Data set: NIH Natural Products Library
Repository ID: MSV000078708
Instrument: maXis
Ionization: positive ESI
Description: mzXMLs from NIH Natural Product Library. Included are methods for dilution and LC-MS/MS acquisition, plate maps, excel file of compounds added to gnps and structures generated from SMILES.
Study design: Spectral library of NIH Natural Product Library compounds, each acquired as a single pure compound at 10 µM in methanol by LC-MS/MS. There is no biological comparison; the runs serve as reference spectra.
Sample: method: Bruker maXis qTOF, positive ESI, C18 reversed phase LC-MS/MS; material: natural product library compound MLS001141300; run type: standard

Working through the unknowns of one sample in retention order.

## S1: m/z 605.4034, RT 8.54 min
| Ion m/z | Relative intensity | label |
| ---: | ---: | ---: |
| 605.405 | 100 | C33H58NaO8+ (precursor) |
| 225.078 | 44 | C11H13O5+ |
| 545.385 | 38 |  |
| 161.061 | 31 | C10H9O2+ |
| 179.070 | 29 |  |
| 433.253 | 27 | C23H38NaO6+ (C10H20O2 lost) |
| 207.065 | 27 |  |
| 493.275 | 22 | C25H42NaO8+ (C8H16 lost) |
| 189.056 | 20 | C11H9O3+ |
| 494.288 | 18 |  |
Annotation: Ion C33H58NaO8+, likely [M+Na]+ of C33H58O8; structure open. This scan alone may not settle the call. Confidence 0.72.

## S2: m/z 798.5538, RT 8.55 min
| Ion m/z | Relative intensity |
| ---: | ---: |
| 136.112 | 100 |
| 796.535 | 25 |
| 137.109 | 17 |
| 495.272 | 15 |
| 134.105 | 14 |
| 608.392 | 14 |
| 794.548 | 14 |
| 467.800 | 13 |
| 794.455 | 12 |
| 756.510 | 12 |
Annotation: Losses from the precursor: C3H6 to 756.510. By mass alone: 137.109 C8H13N2+. No formula scored well. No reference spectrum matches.

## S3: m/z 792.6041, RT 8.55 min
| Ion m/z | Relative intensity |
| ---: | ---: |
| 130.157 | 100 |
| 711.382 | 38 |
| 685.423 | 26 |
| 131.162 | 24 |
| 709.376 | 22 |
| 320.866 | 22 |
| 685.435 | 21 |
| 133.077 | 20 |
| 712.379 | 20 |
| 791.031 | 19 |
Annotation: No formula scored well. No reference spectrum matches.

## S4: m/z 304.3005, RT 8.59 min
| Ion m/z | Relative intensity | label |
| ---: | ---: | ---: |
| 212.239 | 100 | C14H30N+ (C7H8 lost) |
| 304.301 | 49 | C21H38N+ (precursor) |
| 213.246 | 33 |  |
| 302.270 | 21 |  |
| 212.134 | 18 |  |
| 214.243 | 17 |  |
| 233.120 | 16 |  |
| 262.151 | 16 |  |
| 262.128 | 12 |  |
| 290.172 | 8 |  |
Annotation: Tentative composition C21H38N+. Confidence 0.85.

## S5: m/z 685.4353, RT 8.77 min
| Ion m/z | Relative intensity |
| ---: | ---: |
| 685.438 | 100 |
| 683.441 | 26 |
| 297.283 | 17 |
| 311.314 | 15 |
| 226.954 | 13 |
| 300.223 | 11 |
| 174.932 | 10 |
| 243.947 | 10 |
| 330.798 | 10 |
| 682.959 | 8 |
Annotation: Ion formula C42H63NaO4P+; adduct and structure open. Another ion of the same compound would help confirm this.

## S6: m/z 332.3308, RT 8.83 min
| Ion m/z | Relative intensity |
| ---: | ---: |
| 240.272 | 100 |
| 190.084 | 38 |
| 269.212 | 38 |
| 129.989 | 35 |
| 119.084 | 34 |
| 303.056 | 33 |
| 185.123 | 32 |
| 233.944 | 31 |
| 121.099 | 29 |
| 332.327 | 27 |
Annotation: [M]+ of C23H42N; a weak lead is Benzyl-dimethyl-tetradecylammonium, CCCCCCCCCCCCCC[N+](C)(C)Cc1ccccc1 or something close to it. Much of the strong signal is not assigned to this ion.

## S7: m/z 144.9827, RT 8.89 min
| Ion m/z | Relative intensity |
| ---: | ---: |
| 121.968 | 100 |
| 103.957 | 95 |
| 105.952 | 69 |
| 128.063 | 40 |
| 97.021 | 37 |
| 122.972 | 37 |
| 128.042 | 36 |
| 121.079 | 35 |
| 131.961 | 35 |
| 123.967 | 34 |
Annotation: Likely inorganic or metal-containing ion. This scan alone may not settle the call. Confidence 0.75.

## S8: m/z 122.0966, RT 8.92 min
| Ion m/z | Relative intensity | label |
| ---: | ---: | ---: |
| 107.073 | 100 |  |
| 106.065 | 86 | C7H8N+ (CH4 lost) |
| 122.094 | 24 |  |
| 108.080 | 22 | C7H10N+ (CH2 lost) |
| 108.878 | 13 |  |
Annotation: Tentatively N,N-Dimethylaniline, CN(C)c1ccccc1 (C8H11N, [M+H]+). Confidence 0.58.
Possible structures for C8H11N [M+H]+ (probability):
  N,N-Dimethylaniline, CN(C)c1ccccc1 0.58
  2,4,6-Trimethylpyridine, Cc1cc(C)nc(C)c1 0.05
  something else 0.37

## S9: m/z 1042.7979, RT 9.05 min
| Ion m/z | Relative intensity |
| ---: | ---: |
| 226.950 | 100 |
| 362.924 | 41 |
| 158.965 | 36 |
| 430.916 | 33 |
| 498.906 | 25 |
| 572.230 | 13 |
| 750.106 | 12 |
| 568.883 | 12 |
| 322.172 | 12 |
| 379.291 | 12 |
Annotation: Tentative composition C64H109NNaO8+. Another ion of the same compound would help confirm this. Much of the strong signal is not assigned to this ion.

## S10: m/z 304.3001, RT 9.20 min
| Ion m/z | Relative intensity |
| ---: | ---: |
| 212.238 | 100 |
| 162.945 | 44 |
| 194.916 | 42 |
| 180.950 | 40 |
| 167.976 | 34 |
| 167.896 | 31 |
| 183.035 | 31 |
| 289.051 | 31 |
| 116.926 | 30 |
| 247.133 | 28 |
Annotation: [M]+ of C21H38N; a weak lead is Benzododecinium, CCCCCCCCCCCC[N+](C)(C)Cc1ccccc1 or something close to it. Much of the strong signal is not assigned to this ion.

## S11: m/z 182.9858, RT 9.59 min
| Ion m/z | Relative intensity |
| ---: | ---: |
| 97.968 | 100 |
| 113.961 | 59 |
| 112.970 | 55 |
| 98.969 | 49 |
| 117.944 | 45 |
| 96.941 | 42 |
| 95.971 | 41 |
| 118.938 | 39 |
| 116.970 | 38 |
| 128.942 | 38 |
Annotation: Likely inorganic or metal-containing ion. This scan alone may not settle the call. Confidence 0.76.
